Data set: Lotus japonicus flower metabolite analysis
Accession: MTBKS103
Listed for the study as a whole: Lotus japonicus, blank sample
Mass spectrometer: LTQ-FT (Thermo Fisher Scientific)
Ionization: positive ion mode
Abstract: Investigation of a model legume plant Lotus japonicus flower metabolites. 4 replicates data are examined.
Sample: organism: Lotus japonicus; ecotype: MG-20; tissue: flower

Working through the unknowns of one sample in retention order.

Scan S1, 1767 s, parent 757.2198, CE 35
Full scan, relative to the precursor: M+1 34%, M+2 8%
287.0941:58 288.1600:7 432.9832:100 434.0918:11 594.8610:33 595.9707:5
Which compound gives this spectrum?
Best ion formula, uncertain: C33H41O20+. This scan alone may not settle the call. Some main peaks are unassigned, so the spectrum may be mixed.

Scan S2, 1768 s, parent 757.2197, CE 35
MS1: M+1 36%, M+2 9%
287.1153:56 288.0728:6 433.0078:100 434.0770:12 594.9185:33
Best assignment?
Best ion formula, uncertain: C33H41O20+. This scan alone may not settle the call. (p = 0.81).
Assigned peaks: m/z 287.1153 C13H19O7+

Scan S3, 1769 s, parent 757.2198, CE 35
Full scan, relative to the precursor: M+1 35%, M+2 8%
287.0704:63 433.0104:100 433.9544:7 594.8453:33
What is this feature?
Best ion formula, uncertain: C33H41O20+. This scan alone may not settle the call. (p = 0.81).
Assigned peaks: m/z 433.0104 C11H13O18+ | m/z 287.0704 C19H11O3+

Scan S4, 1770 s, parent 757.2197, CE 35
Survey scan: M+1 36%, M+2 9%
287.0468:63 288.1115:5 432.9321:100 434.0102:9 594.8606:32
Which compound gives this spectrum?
Best ion formula, uncertain: C33H41O20+. This scan alone may not settle the call. Some main peaks are unassigned, so the spectrum may be mixed.

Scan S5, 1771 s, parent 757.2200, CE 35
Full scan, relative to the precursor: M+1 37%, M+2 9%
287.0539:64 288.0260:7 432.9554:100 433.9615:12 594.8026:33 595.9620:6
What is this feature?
Best ion formula, uncertain: C33H41O20+. (p = 0.57).
Ranked candidates for C33H40O20 [M+H]+: CC1OC(Oc2cc(O)c3c(=O)c(OC4OC(CO)C(O)C(O)C4OC4OC(CO)C(O)C(O)C4O)c(-c4ccc(O)cc4)oc3c2)C(O)C(O)C1O: 0.11 | something else: 0.89
Assigned peaks: m/z 287.0539 C15H11O6+

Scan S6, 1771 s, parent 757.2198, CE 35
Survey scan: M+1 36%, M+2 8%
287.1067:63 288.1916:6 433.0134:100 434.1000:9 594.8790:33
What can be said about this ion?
Best ion formula, uncertain: C33H41O20+. This scan alone may not settle the call. (p = 0.69).
Assigned peaks: m/z 433.0134 C11H13O18+ | m/z 287.1067 C20H15O2+

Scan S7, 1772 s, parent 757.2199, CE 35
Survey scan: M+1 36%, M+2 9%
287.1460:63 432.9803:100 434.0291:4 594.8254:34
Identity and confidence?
Best ion formula, uncertain: C33H41O20+. This scan alone may not settle the call. Some main peaks are unassigned, so the spectrum may be mixed.

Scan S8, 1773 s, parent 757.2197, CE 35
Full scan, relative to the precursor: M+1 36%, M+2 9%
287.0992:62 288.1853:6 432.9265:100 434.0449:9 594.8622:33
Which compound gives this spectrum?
Best ion formula, uncertain: C33H41O20+. This scan alone may not settle the call. Some main peaks are unassigned, so the spectrum may be mixed.

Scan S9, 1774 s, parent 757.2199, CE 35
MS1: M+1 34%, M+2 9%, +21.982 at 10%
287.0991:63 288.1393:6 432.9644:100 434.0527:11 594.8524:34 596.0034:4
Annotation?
Best ion formula, uncertain: C33H41O20+. This scan alone may not settle the call. Some main peaks are unassigned, so the spectrum may be mixed.

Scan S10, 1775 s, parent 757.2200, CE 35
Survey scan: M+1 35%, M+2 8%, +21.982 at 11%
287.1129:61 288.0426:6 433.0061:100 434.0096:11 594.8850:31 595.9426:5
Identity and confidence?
Best ion formula, uncertain: C33H41O20+. This scan alone may not settle the call. (p = 0.81).
Assigned peaks: m/z 287.1129 C13H19O7+

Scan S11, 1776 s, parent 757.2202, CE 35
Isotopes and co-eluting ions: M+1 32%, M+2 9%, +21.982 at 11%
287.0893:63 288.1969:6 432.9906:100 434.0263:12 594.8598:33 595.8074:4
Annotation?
Best ion formula, uncertain: C33H41O20+. This scan alone may not settle the call. (p = 0.81).
Assigned peaks: m/z 432.9906 C14H9O16+ | m/z 287.0893 C16H15O5+

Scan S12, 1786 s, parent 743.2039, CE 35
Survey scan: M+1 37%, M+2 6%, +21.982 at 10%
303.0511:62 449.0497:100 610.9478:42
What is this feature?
Best ion formula, uncertain: C32H39O20+. Some main peaks are unassigned, so the spectrum may be mixed.

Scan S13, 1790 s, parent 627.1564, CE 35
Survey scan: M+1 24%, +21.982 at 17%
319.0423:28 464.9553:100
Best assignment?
Best ion formula, uncertain: C27H31O17+. Some main peaks are unassigned, so the spectrum may be mixed.

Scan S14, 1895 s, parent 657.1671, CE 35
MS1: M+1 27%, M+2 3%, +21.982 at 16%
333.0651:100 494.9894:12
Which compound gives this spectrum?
Best ion formula, uncertain: C28H33O18+. (p = 0.51).
Ranked candidates for C28H32O18 [M+H]+: Patuletin 3-gentiobioside, COc1c(O)cc2oc(-c3ccc(O)c(O)c3)c(OC3OC(COC4OC(CO)C(O)C(O)C4O)C(O)C(O)C3O)c(=O)c2c1O: 0.15 | something else: 0.85
Assigned peaks: m/z 333.0651 C9H17O13+

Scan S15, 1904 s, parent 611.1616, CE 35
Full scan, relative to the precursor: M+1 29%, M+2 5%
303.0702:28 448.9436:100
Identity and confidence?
Best ion formula, uncertain: C27H31O16+. Some main peaks are unassigned, so the spectrum may be mixed.

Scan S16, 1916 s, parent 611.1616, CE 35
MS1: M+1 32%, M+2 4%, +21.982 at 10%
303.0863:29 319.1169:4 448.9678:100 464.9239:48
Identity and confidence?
Best ion formula, uncertain: C27H31O16+. Some main peaks are unassigned, so the spectrum may be mixed.

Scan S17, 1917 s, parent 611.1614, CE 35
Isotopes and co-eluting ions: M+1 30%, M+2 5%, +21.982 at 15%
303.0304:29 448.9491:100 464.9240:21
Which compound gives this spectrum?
Best ion formula, uncertain: C27H31O16+. Some main peaks are unassigned, so the spectrum may be mixed.

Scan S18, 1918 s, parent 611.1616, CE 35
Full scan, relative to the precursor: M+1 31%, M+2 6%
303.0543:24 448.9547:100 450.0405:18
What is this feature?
Best ion formula, uncertain: C27H31O16+. Some main peaks are unassigned, so the spectrum may be mixed.

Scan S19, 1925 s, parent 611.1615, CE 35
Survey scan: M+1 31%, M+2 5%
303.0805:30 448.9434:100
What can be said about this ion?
Best ion formula, uncertain: C27H31O16+. Some main peaks are unassigned, so the spectrum may be mixed.

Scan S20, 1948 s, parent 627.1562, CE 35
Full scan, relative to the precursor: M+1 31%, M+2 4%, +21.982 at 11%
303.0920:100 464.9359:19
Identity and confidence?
Best ion formula, uncertain: C27H31O17+. (p = 0.51).
Assigned peaks: m/z 303.0920 C9H19O11+

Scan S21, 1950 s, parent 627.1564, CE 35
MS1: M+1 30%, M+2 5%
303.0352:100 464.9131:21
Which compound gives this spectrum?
Best ion formula, uncertain: C27H31O17+. (p = 0.52).
Assigned peaks: m/z 303.0352 C11H11O10+

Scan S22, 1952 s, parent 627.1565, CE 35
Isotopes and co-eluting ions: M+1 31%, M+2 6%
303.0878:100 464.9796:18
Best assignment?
Best ion formula, uncertain: C27H31O17+. (p = 0.52).
Assigned peaks: m/z 303.0878 C16H15O6+
